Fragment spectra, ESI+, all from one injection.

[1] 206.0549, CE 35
{"productMz": [86.097,146.982,206.055], "y": [34.2,100.0,16.8], "ion": ["C5H12N+ (H2NaO4P lost)","C2H5NaO4P+ (C3H9N lost)","C5H14NNaO4P+ (precursor)"]}
-> Likely Phosphocholine, C[N+](C)(C)CCOP(=O)([O-])O (C5H14NO4P, [M+Na]+). Likely class: Organic phosphoric acids and derivatives. (p = 0.90). tR 8.1 min.
Chance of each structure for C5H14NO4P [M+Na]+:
  Phosphocholine, C[N+](C)(C)CCOP(=O)([O-])O: 0.90
  not listed: 0.10

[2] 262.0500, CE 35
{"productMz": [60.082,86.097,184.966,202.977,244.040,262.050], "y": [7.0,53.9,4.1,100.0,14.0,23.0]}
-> Precursor loses H2O to 244.040, C3H9N to 202.977. Low-mass fragments fit 86.097 C5H12N+, 60.082 C3H10N+. Ranked ion formulas (unconfirmed): C6H17NO6PS+ 0.21; C8H12N3O5S+ 0.17. tR 8.2 min.

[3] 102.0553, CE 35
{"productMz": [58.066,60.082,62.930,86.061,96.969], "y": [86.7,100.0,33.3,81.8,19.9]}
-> Precursor loses CO2 to 58.066. Low-mass fragments fit 86.061 C4H8NO+, 58.066 C3H8N+. tR 8.3 min.

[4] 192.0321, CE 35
{"productMz": [58.996,86.990,88.040,100.022,105.001,129.001,146.027,175.007,192.033], "y": [8.1,13.3,33.9,38.7,18.7,6.7,100.0,5.6,5.9], "ion": ["C2H3S+ (C4H7NO4 lost)","C3H3OS+ (C3H7NO3 lost)","C3H6NO2+ (C3H4O2S lost)","C4H6NS+ (C2H4O4 lost)","C3H5O2S+ (C3H5NO2 lost)","C5H5O2S+ (CH5NO2 lost)","C5H8NO2S+ (CH2O2 lost)","C6H7O4S+ (NH3 lost)","C6H10NO4S+ (precursor)"]}
-> [M+H]+ of C6H9NO4S; best candidate, uncertain: 2-methyl-1,3-thiazolidine-2,4-dicarboxylic acid, CC1(C(=O)O)NC(C(=O)O)CS1. Likely class: Carboxylic acids and derivatives. (p = 0.50). tR 8.5 min.
Chance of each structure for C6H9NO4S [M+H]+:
  2-methyl-1,3-thiazolidine-2,4-dicarboxylic acid, CC1(C(=O)O)NC(C(=O)O)CS1: 0.50
  2-(carboxymethyl)-1,3-thiazolidine-4-carboxylic acid, O=C(O)CC1NC(C(=O)O)CS1: 0.08
  2-methyl-1,3-thiazolidine-2,5-dicarboxylic acid, CC1(C(=O)O)NCC(C(=O)O)S1: 0.05
  thiomorpholine-3,5-dicarboxylic acid, O=C(O)C1CSCC(C(=O)O)N1: 0.04
  not listed: 0.33

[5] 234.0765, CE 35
{"productMz": [112.074,144.993,234.077], "y": [18.1,100.0,29.2], "ion": ["C4H11NNaO+ (C3H6O3S lost)","C3H6NaO3S+ (C4H11NO lost)","C7H17NNaO4S+ (precursor)"]}
-> C7H17NNaO4S+; most likely C7H17NO4S as [M+Na]+. No structure assigned. Likely class: Organic sulfonic acids and derivatives. (p = 0.88). tR 8.6 min.
Chance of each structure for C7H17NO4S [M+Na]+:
  C[N+](C)(CCO)CCCS(=O)(=O)[O-]: 0.33
  not listed: 0.67

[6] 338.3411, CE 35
{"productMz": [57.071,67.055,69.071,71.086,81.070,83.086,85.102,93.070,95.086,97.065,97.102,100.076,107.086,109.102,111.081,111.117,114.092,121.101,125.096,128.107,135.117,149.132], "y": [29.6,18.0,77.1,45.9,44.9,100.0,28.8,20.8,52.1,22.7,84.4,26.4,26.4,31.5,22.7,34.9,25.7,34.2,17.3,16.8,36.9,22.8], "ion": ["C4H9+","C5H7+","C5H9+","C5H11+","C6H9+","C6H11+","C6H13+","C7H9+","C7H11+","C6H9O+","C7H13+","C5H10NO+","C8H11+","C8H13+","C7H11O+","C8H15+","C6H12NO+","C9H13+","C8H13O+","C7H14NO+","C10H15+","C11H17+ (C11H27NO lost)"]}
-> C22H44NO+; most likely C22H43NO as [M+H]+. No structure assigned. Likely class: Fatty Acyls. (p = 0.95). tR 8.7 min.

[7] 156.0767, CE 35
{"productMz": [95.061,110.072,156.077], "y": [6.6,100.0,17.8], "ion": ["C5H7N2+ (CH3NO2 lost)","C5H8N3+ (CH2O2 lost)","C6H10N3O2+ (precursor)"]}
-> Likely histidine, NC(Cc1c[nH]cn1)C(=O)O or a close isomer (C6H9N3O2, [M+H]+). Likely class: Carboxylic acids and derivatives. (p = 0.78). tR 8.7 min.
Chance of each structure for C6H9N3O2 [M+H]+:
  histidine, NC(Cc1c[nH]cn1)C(=O)O: 0.45
  not listed: 0.55

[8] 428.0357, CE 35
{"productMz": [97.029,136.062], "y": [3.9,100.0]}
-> [M+H]+ of C10H15N5O10P2; best candidate, uncertain: Adenosine 5'-diphosphate, Nc1ncnc2c1ncn2C1OC(COP(=O)(O)OP(=O)(O)O)C(O)C1O. Likely class: Purine nucleotides. (p = 0.69). tR 8.8 min.
Chance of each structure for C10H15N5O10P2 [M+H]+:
  Adenosine 5'-diphosphate, Nc1ncnc2c1ncn2C1OC(COP(=O)(O)OP(=O)(O)O)C(O)C1O: 0.69
  Adenosine 3',5'-diphosphate, Nc1ncnc2c1ncn2C1OC(COP(=O)(O)O)C(OP(=O)(O)O)C1O: 0.05
  not listed: 0.26

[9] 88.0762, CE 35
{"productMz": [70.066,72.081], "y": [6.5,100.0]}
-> The ion is C4H10NO+. tR 8.9 min.

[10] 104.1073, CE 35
{"productMz": [58.066,60.082,104.107], "y": [1.2,12.9,100.0], "ion": ["C3H8N+ (C2H6O lost)","C3H10N+ (C2H4O lost)","C5H14NO+ (precursor)"]}
-> Tentative composition C5H14NO+. (p = 0.70). tR 9.0 min.

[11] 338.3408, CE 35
{"productMz": [57.071,67.055,69.071,71.086,81.070,83.086,85.102,86.061,93.070,95.086,97.065,97.102,100.076,107.086,109.102,111.081,111.117,114.092,121.101,125.096,135.117,149.133], "y": [31.3,20.9,92.6,50.1,47.8,100.0,29.2,17.7,19.6,51.9,25.5,86.1,34.0,19.0,36.0,29.4,35.6,35.7,38.6,22.0,32.8,21.9], "ion": ["C4H9+","C5H7+","C5H9+","C5H11+","C6H9+","C6H11+","C6H13+","C4H8NO+","C7H9+","C7H11+","C6H9O+","C7H13+","C5H10NO+","C8H11+","C8H13+","C7H11O+","C8H15+","C6H12NO+","C9H13+","C8H13O+","C10H15+","C11H17+ (C11H27NO lost)"]}
-> C22H44NO+; most likely C22H43NO as [M+H]+. No structure assigned. Likely class: Fatty Acyls. (p = 0.94). tR 9.0 min.

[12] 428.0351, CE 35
{"productMz": [91.218,97.029,136.062], "y": [4.5,4.4,100.0], "ion": ["","C5H5O2+",""]}
-> [M+H]+ of C10H15N5O10P2; a weak lead is Adenosine 5'-diphosphate, Nc1ncnc2c1ncn2C1OC(COP(=O)(O)OP(=O)(O)O)C(O)C1O or something close to it. Likely class: Purine nucleotides. (p = 0.57). tR 9.2 min.
Chance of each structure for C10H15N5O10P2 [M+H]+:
  Adenosine 5'-diphosphate, Nc1ncnc2c1ncn2C1OC(COP(=O)(O)OP(=O)(O)O)C(O)C1O: 0.32
  Adenosine 3',5'-diphosphate, Nc1ncnc2c1ncn2C1OC(COP(=O)(O)O)C(OP(=O)(O)O)C1O: 0.17
  adenosine-2'-5'-diphosphate, Nc1ncnc2c1ncn2C1OC(COP(=O)(O)O)C(O)C1OP(=O)(O)O: 0.15
  not listed: 0.36

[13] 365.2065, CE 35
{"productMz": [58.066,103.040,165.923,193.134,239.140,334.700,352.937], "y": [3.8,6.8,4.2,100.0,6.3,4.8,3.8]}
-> Ranked ion formulas (unconfirmed): C19H29N2O5+ 0.52. Top candidate: [M+H]+ of C19H28N2O5. Under C19H29N2O5+: peaks explained: 239.140 C12H19N2O3+, 193.134 C11H17N2O+, 103.040 C4H7O3+. tR 9.3 min.

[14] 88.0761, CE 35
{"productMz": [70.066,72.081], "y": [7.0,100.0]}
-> Tentative composition C4H10NO+. tR 9.3 min.

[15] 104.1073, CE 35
{"productMz": [58.066,60.082,104.107], "y": [1.3,13.2,100.0], "ion": ["C3H8N+ (C2H6O lost)","C3H10N+ (C2H4O lost)","C5H14NO+ (precursor)"]}
-> Tentative composition C5H14NO+. (p = 0.70). tR 9.4 min.

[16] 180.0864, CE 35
{"productMz": [56.966,60.045,97.029,144.066,162.077,174.986], "y": [38.0,27.6,35.2,55.6,100.0,43.5], "ion": ["","C2H6NO+ (C4H8O4 lost)","C5H5O2+ (CH9NO3 lost)","C6H10NO3+ (2 H2O lost)","C6H12NO4+ (H2O lost)",""]}
-> C6H14NO5+; most likely C6H13NO5 as [M+H]+. No structure assigned. (p = 0.88). tR 9.4 min.
Chance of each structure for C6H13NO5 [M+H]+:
  Glucosamine, NC1C(O)OC(CO)C(O)C1O: 0.29
  2-amino-3,4,5,6-tetrahydroxyhexanal, NC(C=O)C(O)C(O)C(O)CO: 0.05
  Nojirimycin, OCC1NC(O)C(O)C(O)C1O: 0.04
  Kanosamine, NC(C(O)C=O)C(O)C(O)CO: 0.03
  not listed: 0.59

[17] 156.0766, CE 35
{"productMz": [83.061,95.061,110.072,156.077], "y": [3.7,8.1,100.0,17.6], "ion": ["","C5H7N2+ (CH3NO2 lost)","C5H8N3+ (CH2O2 lost)","C6H10N3O2+ (precursor)"]}
-> Likely histidine, NC(Cc1c[nH]cn1)C(=O)O or a close isomer (C6H9N3O2, [M+H]+). Likely class: Carboxylic acids and derivatives. (p = 0.78). tR 9.5 min.
Chance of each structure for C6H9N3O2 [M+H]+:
  histidine, NC(Cc1c[nH]cn1)C(=O)O: 0.45
  not listed: 0.55

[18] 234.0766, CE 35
{"productMz": [112.074,144.993,234.077], "y": [15.0,100.0,23.4], "ion": ["C4H11NNaO+ (C3H6O3S lost)","C3H6NaO3S+ (C4H11NO lost)","C7H17NNaO4S+ (precursor)"]}
-> C7H17NNaO4S+; most likely C7H17NO4S as [M+Na]+. No structure assigned. Likely class: Organic sulfonic acids and derivatives. (p = 0.88). tR 9.5 min.
Chance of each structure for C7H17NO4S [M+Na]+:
  C[N+](C)(CCO)CCCS(=O)(=O)[O-]: 0.33
  not listed: 0.67

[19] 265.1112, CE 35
{"productMz": [81.045,122.072,144.048], "y": [4.4,100.0,23.3], "ion": ["C4H5N2+ (C8H12N2OS lost)","C6H8N3+ (C6H9NOS lost)","C6H10NOS+ (C6H7N3 lost)"]}
-> The ion is C12H17N4OS+. Likely class: Diazines. (p = 1.00). tR 9.6 min.

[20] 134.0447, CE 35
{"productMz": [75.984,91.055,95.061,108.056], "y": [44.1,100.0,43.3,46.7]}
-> Tentative composition C4H8NO4+. Much of the strong signal is not assigned to this ion. tR 9.7 min.

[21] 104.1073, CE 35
{"productMz": [58.066,60.082,62.930,86.061,104.107], "y": [3.2,11.7,0.7,2.3,100.0], "ion": ["C3H8N+ (C2H6O lost)","C3H10N+ (C2H4O lost)","","","C5H14NO+ (precursor)"]}
-> [M]+ of C5H14NO; best candidate, uncertain: Choline, C[N+](C)(C)CCO. Likely class: Organonitrogen compounds. (p = 0.59). tR 9.8 min.
Chance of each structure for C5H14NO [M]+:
  Choline, C[N+](C)(C)CCO: 0.59
  not listed: 0.41

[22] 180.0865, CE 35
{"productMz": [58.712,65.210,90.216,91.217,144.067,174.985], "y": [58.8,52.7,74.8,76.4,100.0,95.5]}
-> Tentative composition C6H14NO5+. This ion alone may not settle the call. Much of the strong signal is not assigned to this ion. tR 9.8 min.

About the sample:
Source: Homo sapiens
MS platform: Thermo Q Exactive Orbitrap
Treatment: IL-2 and IL-15 stimulation
Time: day 3
Material: primary NK cells from blood
Project: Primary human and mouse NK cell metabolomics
